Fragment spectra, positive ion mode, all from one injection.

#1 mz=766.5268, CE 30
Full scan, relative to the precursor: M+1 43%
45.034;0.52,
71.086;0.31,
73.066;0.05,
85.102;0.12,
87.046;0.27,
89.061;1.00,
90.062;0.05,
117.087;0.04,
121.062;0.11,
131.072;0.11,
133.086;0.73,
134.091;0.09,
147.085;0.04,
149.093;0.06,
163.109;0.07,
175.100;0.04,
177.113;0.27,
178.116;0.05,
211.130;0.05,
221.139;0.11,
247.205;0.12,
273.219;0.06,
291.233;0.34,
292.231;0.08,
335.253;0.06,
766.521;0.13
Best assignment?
[M+NH4]+ of C39H72O13; a weak lead is CCCCCCCCCc1ccc(OCCOCCOCCOCCOCCOCCOCCOCCOCCOCCOCCOCCO)cc1 or something close to it. Confidence 0.52. It comes off at 7.6 min.
Peak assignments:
- m/z 291.233 C19H31O2+
- m/z 247.205 C17H27O+
- m/z 221.139 C10H21O5+
- m/z 177.113 C8H17O4+
- m/z 133.086 C6H13O3+
- m/z 89.061 C4H9O2+
- m/z 71.086 C5H11+
- m/z 45.034 C2H5O+
Candidates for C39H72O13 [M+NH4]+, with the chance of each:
- CCCCCCCCCc1ccc(OCCOCCOCCOCCOCCOCCOCCOCCOCCOCCOCCOCCO)cc1 (0.34)
- CCCCCCC(C)(C)c1ccc(OCCOCCOCCOCCOCCOCCOCCOCCOCCOCCOCCOCCO)cc1 (0.10)
- CCC(C)CCC(CC)c1ccc(OCCOCCOCCOCCOCCOCCOCCOCCOCCOCCOCCOCCO)cc1 (0.06)
- CCCCC(CCCC)c1ccc(OCCOCCOCCOCCOCCOCCOCCOCCOCCOCCOCCOCCO)cc1 (0.03)
- not listed (0.47)

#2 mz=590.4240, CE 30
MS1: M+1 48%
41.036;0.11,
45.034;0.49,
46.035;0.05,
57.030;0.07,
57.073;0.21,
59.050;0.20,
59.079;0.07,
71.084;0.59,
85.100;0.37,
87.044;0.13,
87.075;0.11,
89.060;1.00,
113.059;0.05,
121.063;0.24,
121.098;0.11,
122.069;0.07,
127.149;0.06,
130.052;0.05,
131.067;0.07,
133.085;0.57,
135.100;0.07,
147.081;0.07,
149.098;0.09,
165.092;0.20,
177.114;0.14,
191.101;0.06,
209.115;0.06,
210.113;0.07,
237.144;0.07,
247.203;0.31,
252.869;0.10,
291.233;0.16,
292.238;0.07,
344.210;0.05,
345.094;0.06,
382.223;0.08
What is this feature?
Tentative composition C31H60NO9+. The call may need more than this one scan. Confidence 0.78. It comes off at 7.6 min.
Peak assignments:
- m/z 291.233 C19H31O2+
- m/z 210.113 C11H16NO3+
- m/z 165.092 C10H13O2+
- m/z 147.081 C10H11O+
- m/z 113.059 C6H9O2+
- m/z 87.044 C4H7O2+
- m/z 59.050 C3H7O+
- m/z 45.034 C2H5O+
Candidates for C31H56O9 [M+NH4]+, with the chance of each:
- CCCCCCCCCc1ccc(OCCOCCOCCOCCOCCOCCOCCOCCO)cc1 (0.24)
- CCCCCCCCCc1ccccc1OCCOCCOCCOCCOCCOCCOCCOCCO (0.05)
- CCCCCCC(C)(C)c1ccc(OCCOCCOCCOCCOCCOCCOCCOCCO)cc1 (0.03)
- not listed (0.68)

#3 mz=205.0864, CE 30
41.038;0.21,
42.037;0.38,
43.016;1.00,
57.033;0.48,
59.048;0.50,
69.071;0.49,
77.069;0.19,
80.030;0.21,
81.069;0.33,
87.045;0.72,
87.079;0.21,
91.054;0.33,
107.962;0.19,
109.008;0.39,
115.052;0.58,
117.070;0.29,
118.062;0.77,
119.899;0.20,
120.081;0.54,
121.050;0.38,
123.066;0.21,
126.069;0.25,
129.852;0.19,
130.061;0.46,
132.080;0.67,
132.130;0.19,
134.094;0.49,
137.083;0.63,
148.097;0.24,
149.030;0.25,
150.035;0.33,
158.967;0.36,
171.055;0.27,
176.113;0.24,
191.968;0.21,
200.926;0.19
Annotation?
By mass alone: 117.070 C9H9+, 91.054 C7H7+, 81.069 C6H9+, 57.033 C3H5O+, 41.038 C3H5+. No confident formula. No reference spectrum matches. It comes off at 7.4 min.

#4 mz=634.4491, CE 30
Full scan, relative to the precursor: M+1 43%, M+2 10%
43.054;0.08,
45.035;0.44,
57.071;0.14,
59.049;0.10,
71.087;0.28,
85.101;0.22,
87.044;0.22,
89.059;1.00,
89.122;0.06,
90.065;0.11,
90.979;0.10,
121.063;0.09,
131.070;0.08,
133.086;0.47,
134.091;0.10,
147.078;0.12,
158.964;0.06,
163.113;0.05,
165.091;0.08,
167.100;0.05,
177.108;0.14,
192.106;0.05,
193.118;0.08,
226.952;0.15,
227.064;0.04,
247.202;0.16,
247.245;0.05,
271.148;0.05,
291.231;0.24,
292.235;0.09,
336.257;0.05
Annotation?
By mass alone: 89.059 C4H9O2+, 87.044 C4H7O2+, 85.101 C6H13+, 59.049 C3H7O+, 43.054 C3H7+. No confident formula. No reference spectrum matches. It comes off at 7.6 min.

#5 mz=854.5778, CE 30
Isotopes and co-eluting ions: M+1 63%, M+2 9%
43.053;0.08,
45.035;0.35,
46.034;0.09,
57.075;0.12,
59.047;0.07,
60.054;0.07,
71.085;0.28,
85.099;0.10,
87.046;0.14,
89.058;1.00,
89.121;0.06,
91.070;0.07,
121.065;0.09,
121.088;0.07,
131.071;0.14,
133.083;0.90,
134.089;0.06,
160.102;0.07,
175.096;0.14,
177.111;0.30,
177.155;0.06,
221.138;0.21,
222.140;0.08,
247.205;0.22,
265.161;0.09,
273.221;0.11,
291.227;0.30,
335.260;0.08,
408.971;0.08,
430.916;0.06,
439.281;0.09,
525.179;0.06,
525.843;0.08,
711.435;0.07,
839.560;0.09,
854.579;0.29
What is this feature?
By mass alone: 131.071 C6H11O3+. No confident formula. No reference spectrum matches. It comes off at 7.5 min.

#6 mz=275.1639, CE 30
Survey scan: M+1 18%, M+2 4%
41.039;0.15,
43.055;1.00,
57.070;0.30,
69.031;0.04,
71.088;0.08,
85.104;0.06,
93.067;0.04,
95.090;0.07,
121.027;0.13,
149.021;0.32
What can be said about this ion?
Tentative composition C17H23O3+. This scan alone may not settle the call. It comes off at 7.3 min.

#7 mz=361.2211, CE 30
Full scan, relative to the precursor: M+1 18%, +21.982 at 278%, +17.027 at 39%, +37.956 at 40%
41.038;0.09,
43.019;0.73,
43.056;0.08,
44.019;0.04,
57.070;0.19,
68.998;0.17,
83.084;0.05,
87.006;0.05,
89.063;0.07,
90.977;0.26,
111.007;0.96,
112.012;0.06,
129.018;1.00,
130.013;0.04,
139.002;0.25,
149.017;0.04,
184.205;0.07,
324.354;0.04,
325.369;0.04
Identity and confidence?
Likely formula C18H32O7 ([M+H]+, ion C18H33O7+). Confidence 0.90. It comes off at 7.3 min.
Peak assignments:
- m/z 129.018 C5H5O4+
- m/z 111.007 C5H3O3+
- m/z 68.998 C3HO2+
- m/z 57.070 C4H9+
- m/z 43.019 C2H3O+
- m/z 41.038 C3H5+
Candidates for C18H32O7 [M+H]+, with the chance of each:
- Tributyl citrate, CCCCOC(=O)CC(O)(CC(=O)OCCCC)C(=O)OCCCC (0.26)
- tris(2-methylpropyl) 2-hydroxypropane-1,2,3-tricarboxylate, CC(C)COC(=O)CC(O)(CC(=O)OCC(C)C)C(=O)OCC(C)C (0.05)
- 5-hexoxy-3-hexoxycarbonyl-3-hydroxy-5-oxopentanoic acid, CCCCCCOC(=O)CC(O)(CC(=O)O)C(=O)OCCCCCC (0.03)
- not listed (0.66)

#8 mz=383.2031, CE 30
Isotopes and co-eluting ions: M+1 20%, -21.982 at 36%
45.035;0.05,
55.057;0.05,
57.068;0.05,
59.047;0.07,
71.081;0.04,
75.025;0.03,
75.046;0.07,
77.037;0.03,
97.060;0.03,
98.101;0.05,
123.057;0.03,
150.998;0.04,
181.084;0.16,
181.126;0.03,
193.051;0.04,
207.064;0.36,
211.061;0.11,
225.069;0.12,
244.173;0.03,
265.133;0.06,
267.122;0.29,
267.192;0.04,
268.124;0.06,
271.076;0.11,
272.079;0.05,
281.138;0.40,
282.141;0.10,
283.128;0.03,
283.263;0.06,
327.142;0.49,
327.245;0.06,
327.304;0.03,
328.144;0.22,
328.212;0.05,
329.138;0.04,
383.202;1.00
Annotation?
Tentative composition C18H32NaO7+. This scan alone may not settle the call. It comes off at 7.3 min.

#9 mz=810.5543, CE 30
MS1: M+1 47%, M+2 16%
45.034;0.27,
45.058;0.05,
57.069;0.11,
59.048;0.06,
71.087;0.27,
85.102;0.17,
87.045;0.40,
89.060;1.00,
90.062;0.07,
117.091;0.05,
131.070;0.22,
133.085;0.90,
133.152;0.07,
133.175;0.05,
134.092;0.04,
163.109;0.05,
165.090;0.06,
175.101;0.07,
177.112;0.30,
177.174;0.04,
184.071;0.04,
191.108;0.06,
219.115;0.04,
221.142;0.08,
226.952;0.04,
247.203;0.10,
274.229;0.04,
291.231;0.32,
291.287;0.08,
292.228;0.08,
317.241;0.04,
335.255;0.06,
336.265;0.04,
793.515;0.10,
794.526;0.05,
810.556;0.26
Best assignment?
[M+NH4]+ of C41H76O14; a weak lead is CCCCCCCCCc1ccc(OCCOCCOCCOCCOCCOCCOCCOCCOCCOCCOCCOCCOCCO)cc1 or something close to it. Confidence 0.52. It comes off at 7.5 min.
Peak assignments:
- m/z 810.556 precursor
- m/z 794.526 C40H76NO14+ loss of CH4
- m/z 292.228 C18H30NO2+
- m/z 291.231 C19H31O2+
- m/z 177.112 C8H17O4+
- m/z 131.070 C6H11O3+
- m/z 117.091 C6H13O2+
- m/z 89.060 C4H9O2+
- m/z 87.045 C4H7O2+
- m/z 85.102 C6H13+
- m/z 57.069 C4H9+
- m/z 45.034 C2H5O+
Candidates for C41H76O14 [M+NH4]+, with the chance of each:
- CCCCCCCCCc1ccc(OCCOCCOCCOCCOCCOCCOCCOCCOCCOCCOCCOCCOCCO)cc1 (0.23)
- CCCCCCC(C)(C)c1ccc(OCCOCCOCCOCCOCCOCCOCCOCCOCCOCCOCCOCCOCCO)cc1 (0.05)
- CCC(C)CCC(CC)c1ccc(OCCOCCOCCOCCOCCOCCOCCOCCOCCOCCOCCOCCOCCO)cc1 (0.05)
- CCCCCC(C)(CC)c1ccc(OCCOCCOCCOCCOCCOCCOCCOCCOCCOCCOCCOCCOCCO)cc1 (0.03)
- not listed (0.64)

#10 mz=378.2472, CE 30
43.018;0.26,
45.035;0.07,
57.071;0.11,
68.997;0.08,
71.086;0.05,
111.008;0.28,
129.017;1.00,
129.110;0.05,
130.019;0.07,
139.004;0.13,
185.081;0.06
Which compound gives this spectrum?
The ion is C18H36NO7+. This ion alone may not settle the call. Some main peaks are unassigned, so the spectrum may be mixed. It comes off at 7.3 min.

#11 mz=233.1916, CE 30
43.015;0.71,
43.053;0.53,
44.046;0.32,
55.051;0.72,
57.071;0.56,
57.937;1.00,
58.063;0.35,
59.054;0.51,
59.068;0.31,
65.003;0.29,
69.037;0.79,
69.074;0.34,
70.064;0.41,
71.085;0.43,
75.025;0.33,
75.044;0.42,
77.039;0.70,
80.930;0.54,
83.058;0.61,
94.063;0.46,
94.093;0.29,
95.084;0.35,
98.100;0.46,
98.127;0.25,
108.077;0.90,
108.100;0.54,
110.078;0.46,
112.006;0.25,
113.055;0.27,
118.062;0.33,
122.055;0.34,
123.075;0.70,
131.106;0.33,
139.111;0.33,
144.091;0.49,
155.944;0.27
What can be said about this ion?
By mass alone: 77.039 C6H5+. No confident formula. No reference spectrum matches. It comes off at 7.4 min.

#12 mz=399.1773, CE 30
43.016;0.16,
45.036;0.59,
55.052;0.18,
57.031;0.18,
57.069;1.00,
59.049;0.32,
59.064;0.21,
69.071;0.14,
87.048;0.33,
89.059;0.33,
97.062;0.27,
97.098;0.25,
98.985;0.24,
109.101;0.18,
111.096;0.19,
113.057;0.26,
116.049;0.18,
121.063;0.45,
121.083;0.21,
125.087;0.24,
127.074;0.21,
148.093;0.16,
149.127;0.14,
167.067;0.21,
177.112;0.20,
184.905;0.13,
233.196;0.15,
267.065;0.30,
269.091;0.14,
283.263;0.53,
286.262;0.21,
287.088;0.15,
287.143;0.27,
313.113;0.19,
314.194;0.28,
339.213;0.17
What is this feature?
Tentative composition C18H32KO7+. This ion alone may not settle the call. Some main peaks are unassigned, so the spectrum may be mixed. It comes off at 7.3 min.

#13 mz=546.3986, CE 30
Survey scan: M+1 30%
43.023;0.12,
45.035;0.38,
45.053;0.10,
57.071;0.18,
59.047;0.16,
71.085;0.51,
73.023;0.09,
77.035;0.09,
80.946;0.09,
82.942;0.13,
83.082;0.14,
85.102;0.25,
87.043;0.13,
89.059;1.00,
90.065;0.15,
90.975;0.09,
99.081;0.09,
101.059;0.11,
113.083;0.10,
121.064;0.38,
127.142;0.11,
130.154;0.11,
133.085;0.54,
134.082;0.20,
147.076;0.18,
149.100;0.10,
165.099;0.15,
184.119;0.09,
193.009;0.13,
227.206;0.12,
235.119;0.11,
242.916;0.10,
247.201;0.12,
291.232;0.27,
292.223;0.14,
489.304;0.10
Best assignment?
Tentative composition C29H56NO8+. The call may need more than this one scan. It comes off at 7.6 min.

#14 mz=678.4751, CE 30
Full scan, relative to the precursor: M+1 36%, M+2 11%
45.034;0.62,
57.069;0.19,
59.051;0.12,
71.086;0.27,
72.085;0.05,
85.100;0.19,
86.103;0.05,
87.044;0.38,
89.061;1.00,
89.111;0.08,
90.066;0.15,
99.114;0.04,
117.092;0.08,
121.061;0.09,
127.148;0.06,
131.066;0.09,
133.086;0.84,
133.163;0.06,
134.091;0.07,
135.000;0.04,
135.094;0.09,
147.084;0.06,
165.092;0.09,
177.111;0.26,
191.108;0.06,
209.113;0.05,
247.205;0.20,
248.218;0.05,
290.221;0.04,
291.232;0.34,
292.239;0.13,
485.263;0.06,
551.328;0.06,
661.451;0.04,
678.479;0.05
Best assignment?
[M+NH4]+ of C35H64O11; a weak lead is CC(C)CCCCCCc1ccc(OCCOCCOCCOCCOCCOCCOCCOCCOCCOCCO)cc1 or something close to it. Likely class: Phenol ethers. Confidence 0.52. It comes off at 7.6 min.
Peak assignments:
- m/z 678.479 precursor
- m/z 661.451 C35H65O11+ loss of NH3
- m/z 292.239 C19H32O2+•
- m/z 291.232 C19H31O2+
- m/z 247.205 C17H27O+
- m/z 191.108 C12H15O2+
- m/z 165.092 C10H13O2+
- m/z 133.086 C6H13O3+
- m/z 127.148 C9H19+
- m/z 117.092 C6H13O2+
- m/z 89.061 C4H9O2+
- m/z 87.044 C4H7O2+
- m/z 71.086 C5H11+
- m/z 57.069 C4H9+
- m/z 45.034 C2H5O+
Candidates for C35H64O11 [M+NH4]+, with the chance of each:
- CCCCCCCCCc1ccc(OCCOCCOCCOCCOCCOCCOCCOCCOCCOCCO)cc1 (0.29)
- CCCCCCC(C)(C)c1ccc(OCCOCCOCCOCCOCCOCCOCCOCCOCCOCCO)cc1 (0.14)
- CC(C)C(C)CC(C)(C)c1ccc(OCCOCCOCCOCCOCCOCCOCCOCCOCCOCCO)cc1 (0.06)
- CC(C)CCCCCCc1ccc(OCCOCCOCCOCCOCCOCCOCCOCCOCCOCCO)cc1 (0.03)
- not listed (0.48)

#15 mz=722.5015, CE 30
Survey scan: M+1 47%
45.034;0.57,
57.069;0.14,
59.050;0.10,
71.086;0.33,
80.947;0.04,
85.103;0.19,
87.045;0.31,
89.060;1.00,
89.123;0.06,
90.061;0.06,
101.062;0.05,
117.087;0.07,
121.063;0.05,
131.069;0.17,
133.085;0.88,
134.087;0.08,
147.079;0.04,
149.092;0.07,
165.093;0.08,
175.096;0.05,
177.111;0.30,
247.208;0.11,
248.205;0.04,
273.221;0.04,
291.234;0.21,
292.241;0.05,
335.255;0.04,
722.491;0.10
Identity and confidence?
By mass alone: 149.092 C5H13N2O3+, 89.060 C4H9O2+, 87.045 C4H7O2+, 71.086 C5H11+, 59.050 C3H7O+, 57.069 C4H9+, 45.034 C2H5O+. No confident formula. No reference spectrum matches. It comes off at 7.6 min.

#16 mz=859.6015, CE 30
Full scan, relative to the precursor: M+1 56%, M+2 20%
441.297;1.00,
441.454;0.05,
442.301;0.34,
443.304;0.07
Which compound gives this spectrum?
Tentative composition C52H84NaO8+. This ion alone may not settle the call. Confidence 0.74. It comes off at 7.4 min.
Peak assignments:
- m/z 441.297 C26H42NaO4+

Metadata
MS platform: Agilent 6530 QTOF
Method: metabolomics, positive mode, reversed phase C18, Agilent 6530 QTOF
Run type: pooled QC
Run details: material: Blood (serum); chromatography: Reversed phase; Agilent ZORBAX Eclipse Plus C18 (50 x 2.1mm,1.8um)
Study: A multi-omic census reveals obesity-associated microRNA miR-let-7 as novel instigator of adipose mitochondrial dysfunction and of intergenerational metabolic decline.
Repository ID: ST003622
